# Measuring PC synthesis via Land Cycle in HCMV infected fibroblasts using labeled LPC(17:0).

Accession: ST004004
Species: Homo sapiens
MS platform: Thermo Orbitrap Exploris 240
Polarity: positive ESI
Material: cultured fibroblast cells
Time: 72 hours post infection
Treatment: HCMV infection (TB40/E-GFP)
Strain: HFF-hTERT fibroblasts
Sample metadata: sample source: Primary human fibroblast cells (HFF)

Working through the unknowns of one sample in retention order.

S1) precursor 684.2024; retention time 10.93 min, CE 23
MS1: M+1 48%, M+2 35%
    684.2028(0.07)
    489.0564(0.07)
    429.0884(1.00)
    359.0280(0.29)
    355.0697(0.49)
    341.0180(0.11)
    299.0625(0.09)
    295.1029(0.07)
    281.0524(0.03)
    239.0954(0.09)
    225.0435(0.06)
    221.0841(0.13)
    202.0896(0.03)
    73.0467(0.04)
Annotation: Likely siloxane background ion.

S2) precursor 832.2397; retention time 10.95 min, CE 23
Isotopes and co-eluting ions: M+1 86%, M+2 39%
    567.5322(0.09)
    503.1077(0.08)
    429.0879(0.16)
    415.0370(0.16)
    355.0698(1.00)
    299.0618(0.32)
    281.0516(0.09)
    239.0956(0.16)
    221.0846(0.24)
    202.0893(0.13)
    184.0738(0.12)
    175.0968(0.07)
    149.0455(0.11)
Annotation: Likely siloxane background ion.

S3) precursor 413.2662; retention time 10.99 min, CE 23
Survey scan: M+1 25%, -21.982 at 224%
    413.2661(1.00) "C24H38NaO4+ precursor"
    389.9143(0.01)
    338.8306(0.01)
    322.7897(0.01)
    301.1408(0.09) "C16H22NaO4+"
    202.0896(0.01)
    171.0054(0.01)
    80.0017(0.01)
Annotation: [M+Na]+ of C24H38O4; a weak lead is Dioctyl Phthalate, CCCCCCCCOC(=O)c1ccccc1C(=O)OCCCCCCCC or something close to it.
Structure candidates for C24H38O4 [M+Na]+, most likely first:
  52% Dioctyl Phthalate, CCCCCCCCOC(=O)c1ccccc1C(=O)OCCCCCCCC
  10% Diisooctyl phthalate, CC(C)CCCCCOC(=O)c1ccccc1C(=O)OCCCCCC(C)C
  38% none of these

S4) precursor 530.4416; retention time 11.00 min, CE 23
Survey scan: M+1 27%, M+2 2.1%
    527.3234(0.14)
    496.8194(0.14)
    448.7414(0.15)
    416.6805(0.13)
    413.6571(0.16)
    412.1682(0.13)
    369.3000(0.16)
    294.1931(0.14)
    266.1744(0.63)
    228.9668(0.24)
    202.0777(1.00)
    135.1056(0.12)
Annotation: Best ion formula, uncertain: C30H60NO6+. A better scan would help confirm this.

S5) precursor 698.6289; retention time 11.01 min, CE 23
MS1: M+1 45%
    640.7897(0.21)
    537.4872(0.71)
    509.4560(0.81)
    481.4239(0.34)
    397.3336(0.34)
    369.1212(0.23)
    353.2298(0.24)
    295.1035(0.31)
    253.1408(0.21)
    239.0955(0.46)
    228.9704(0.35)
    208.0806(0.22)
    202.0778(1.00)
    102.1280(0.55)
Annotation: The ion is C42H84NO6+.

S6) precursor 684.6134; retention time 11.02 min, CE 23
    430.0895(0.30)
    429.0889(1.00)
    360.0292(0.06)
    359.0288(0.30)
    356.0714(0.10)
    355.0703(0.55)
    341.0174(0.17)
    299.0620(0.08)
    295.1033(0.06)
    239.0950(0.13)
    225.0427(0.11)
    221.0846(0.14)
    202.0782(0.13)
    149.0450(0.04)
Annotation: Likely siloxane background ion. The spectrum may be mixed.

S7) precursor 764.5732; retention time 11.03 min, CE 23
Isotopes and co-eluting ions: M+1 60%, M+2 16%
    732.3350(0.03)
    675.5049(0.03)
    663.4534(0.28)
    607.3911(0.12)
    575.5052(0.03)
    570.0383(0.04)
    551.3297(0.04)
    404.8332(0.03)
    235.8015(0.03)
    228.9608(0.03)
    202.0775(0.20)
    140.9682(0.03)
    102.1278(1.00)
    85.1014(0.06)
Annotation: Formula: undetermined. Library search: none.

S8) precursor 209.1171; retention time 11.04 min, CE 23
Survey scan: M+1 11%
    209.1173(1.00) "C12H17O3+ precursor"
    149.0234(0.02)
    135.0805(0.76) "C9H11O+ (C3H6O2 lost)"
Annotation: C12H17O3+; most likely C12H16O3 as [M+H]+. No structure assigned.

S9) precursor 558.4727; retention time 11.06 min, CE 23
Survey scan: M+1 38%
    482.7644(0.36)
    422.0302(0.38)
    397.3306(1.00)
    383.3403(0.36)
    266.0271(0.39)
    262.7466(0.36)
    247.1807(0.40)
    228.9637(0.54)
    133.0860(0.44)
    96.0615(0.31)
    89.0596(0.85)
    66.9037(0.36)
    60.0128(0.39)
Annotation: The ion is C32H64NO6+. A better scan would help confirm this. Much of the strong signal is not assigned to this ion.

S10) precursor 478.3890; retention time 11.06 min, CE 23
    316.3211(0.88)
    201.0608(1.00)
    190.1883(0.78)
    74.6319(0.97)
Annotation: Best ion formula, uncertain: C29H52NO4+. Much of the strong signal is not assigned to this ion. The spectrum may be mixed.

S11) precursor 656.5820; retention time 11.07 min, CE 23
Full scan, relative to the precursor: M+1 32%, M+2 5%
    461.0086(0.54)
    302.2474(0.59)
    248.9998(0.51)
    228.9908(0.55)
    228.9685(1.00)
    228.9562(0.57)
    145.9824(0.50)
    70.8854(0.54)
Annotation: Best ion formula, uncertain: C39H78NO6+. A better scan would help confirm this. Much of the strong signal is not assigned to this ion.

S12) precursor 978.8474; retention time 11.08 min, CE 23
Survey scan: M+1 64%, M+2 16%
    941.2559(0.01)
    941.1147(0.01)
    854.8871(0.01)
    624.2888(0.02)
    540.1622(0.01)
    228.9681(0.02)
    213.8109(0.01)
    184.0735(0.04)
    128.0663(0.01)
    102.1277(1.00) "C6H16N+"
Annotation: Best ion formula, uncertain: C63H112NO6+.

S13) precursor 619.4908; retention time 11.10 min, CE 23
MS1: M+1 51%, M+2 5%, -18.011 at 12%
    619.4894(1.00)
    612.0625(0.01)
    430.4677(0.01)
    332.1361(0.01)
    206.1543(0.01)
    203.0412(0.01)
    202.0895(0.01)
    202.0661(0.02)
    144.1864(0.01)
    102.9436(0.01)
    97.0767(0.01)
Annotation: The ion is C36H68NaO6+. This ion alone may not settle the call.

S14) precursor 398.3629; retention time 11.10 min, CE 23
    398.3634(1.00) "C24H48NO3+ precursor"
    380.3521(0.60) "C24H46NO2+ (H2O lost)"
    156.1465(0.20)
    155.1426(0.34) "C10H19O+"
    134.1175(0.80) "C6H16NO2+"
    128.1150(0.08)
    127.1118(0.42) "C8H15O+"
    116.1069(0.48) "C6H14NO+"
    109.1010(0.10) "C8H13+"
    99.0805(0.09) "C6H11O+"
    82.0733(0.12)
    81.0699(0.30) "C6H9+"
    71.0853(0.12) "C5H11+"
    57.0699(0.24) "C4H9+"
Annotation: Tentatively the lipid FA 18:1 amide of diisopropanolamine (C24H47NO3, [M+H]+). The spectrum may be mixed.

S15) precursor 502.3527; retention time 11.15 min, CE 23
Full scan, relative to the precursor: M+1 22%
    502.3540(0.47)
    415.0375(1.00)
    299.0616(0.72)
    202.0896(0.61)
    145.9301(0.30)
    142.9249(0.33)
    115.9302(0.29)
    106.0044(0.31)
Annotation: Likely siloxane background ion. A better scan would help confirm this.

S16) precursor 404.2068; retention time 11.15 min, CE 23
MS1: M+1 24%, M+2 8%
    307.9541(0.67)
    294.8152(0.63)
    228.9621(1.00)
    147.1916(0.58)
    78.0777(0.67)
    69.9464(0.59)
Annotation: Best ion formula, uncertain: C22H30NO6+. A better scan would help confirm this. Much of the strong signal is not assigned to this ion.

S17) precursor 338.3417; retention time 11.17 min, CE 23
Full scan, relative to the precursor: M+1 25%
    338.3417(1.00) "C22H44NO+ precursor"
    321.3152(0.09) "C22H41O+ (NH3 lost)"
    303.3043(0.04) "C22H39+ (H2O + NH3 lost)"
    256.2633(0.02) "C16H34NO+ (C6H10 lost)"
    228.9679(0.02)
    200.1509(0.01)
    135.1165(0.01) "C10H15+"
    99.1169(0.01) "C7H15+"
    96.9087(0.01)
    88.0478(0.01)
    50.9154(0.01)
Annotation: Tentatively the lipid FA 22:1 amide (C22H43NO, [M+H]+).

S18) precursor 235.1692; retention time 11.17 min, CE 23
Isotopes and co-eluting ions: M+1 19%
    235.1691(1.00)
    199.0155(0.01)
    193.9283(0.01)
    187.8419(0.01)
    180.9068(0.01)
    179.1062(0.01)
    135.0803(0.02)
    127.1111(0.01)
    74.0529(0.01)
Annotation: Best ion formula, uncertain: C15H23O2+.

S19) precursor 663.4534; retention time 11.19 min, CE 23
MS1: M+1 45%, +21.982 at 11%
    663.4518(0.40) "C42H64O4P+ precursor"
    645.5994(0.02)
    608.3894(0.02)
    607.3903(1.00) "C38H56O4P+ (C4H8 lost)"
    552.3320(0.03)
    551.3277(0.82) "C34H48O4P+"
    495.2653(0.29) "C30H40O4P+"
    381.3559(0.08)
    380.3520(0.08)
    228.9669(0.02)
    202.0660(0.02)
    162.0165(0.01)
    132.1753(0.01)
    86.0830(0.01)
Annotation: Likely Tris(2,4-di-tert-butylphenyl)phosphate, CC(C)(C)c1ccc(OP(=O)(Oc2ccc(C(C)(C)C)cc2C(C)(C)C)Oc2ccc(C(C)(C)C)cc2C(C)(C)C)c(C(C)(C)C)c1 (C42H63O4P, [M+H]+).
Structure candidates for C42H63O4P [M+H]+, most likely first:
  78% Tris(2,4-di-tert-butylphenyl)phosphate, CC(C)(C)c1ccc(OP(=O)(Oc2ccc(C(C)(C)C)cc2C(C)(C)C)Oc2ccc(C(C)(C)C)cc2C(C)(C)C)c(C(C)(C)C)c1
  22% none of these

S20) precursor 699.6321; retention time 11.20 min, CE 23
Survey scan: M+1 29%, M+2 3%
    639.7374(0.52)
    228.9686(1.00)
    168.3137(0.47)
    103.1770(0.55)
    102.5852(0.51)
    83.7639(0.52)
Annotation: The ion is C42H84NO6+. The selected precursor is its M+1 isotope peak.

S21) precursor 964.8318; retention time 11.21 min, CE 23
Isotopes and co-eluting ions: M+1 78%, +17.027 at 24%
    231.2865(0.02)
    228.9668(0.03)
    191.7998(0.02)
    145.8709(0.02)
    135.8256(0.02)
    102.1277(1.00) "C6H16N+"
Annotation: Best ion formula, uncertain: C62H110NO6+.

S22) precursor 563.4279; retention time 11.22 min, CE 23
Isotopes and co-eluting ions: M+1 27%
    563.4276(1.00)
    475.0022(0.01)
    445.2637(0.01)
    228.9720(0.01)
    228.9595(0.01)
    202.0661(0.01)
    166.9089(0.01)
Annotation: Best ion formula, uncertain: C32H60NaO6+. A better scan would help confirm this.

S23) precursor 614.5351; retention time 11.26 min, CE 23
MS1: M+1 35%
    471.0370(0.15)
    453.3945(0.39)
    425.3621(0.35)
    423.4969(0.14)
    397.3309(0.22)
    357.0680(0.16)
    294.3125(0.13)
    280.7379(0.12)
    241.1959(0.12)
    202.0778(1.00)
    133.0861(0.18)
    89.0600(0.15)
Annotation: The ion is C36H72NO6+.

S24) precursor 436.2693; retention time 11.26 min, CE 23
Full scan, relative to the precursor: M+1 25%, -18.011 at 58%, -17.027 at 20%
    355.7499(0.13)
    228.9716(0.25)
    227.8102(0.13)
    203.0828(0.17)
    202.0775(1.00) "C16H10+•"
    167.1599(0.13)
    109.9946(0.13)
Annotation: Best ion formula, uncertain: C24H38NO6+. A better scan would help confirm this.

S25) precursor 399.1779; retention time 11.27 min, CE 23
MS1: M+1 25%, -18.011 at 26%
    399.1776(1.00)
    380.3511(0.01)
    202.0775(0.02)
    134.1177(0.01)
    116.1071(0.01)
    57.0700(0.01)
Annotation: Best ion formula, uncertain: C21H28NaO6+. This ion alone may not settle the call.

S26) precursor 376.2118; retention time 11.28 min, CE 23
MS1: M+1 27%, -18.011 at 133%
    376.2134(0.13) "C21H30NO5+ precursor"
    237.9921(0.12)
    228.9716(0.21)
    228.9592(0.25)
    202.0777(1.00) "C16H10+•"
    193.8102(0.13)
    84.1189(0.13)
Annotation: [M+NH4]+ of C21H26O5; best candidate, uncertain: Bisphenol A (2,3-dihydroxypropyl) glycidyl ether, CC(C)(c1ccc(OCC(O)CO)cc1)c1ccc(OCC2CO2)cc1. A better scan would help confirm this.
Structure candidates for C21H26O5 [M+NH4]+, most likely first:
  55% Bisphenol A (2,3-dihydroxypropyl) glycidyl ether, CC(C)(c1ccc(OCC(O)CO)cc1)c1ccc(OCC2CO2)cc1
  45% none of these

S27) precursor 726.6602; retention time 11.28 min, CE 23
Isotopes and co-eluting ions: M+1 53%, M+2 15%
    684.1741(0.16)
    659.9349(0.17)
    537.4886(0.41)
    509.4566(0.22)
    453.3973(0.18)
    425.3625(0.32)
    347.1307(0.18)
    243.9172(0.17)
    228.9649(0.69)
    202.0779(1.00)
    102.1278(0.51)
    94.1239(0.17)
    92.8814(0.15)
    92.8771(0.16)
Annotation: The ion is C44H88NO6+. A better scan would help confirm this.

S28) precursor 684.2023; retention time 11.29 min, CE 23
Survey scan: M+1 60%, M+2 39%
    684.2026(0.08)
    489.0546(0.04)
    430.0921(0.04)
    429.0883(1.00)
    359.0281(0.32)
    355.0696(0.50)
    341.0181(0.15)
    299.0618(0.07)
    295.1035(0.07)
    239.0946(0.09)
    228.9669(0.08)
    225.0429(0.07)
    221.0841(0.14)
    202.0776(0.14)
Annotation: Likely siloxane background ion.

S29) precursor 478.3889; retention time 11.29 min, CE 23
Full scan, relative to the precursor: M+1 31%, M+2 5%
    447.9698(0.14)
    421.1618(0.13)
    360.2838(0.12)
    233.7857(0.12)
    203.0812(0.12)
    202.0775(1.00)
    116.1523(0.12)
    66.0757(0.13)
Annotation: Best ion formula, uncertain: C29H52NO4+. A better scan would help confirm this.
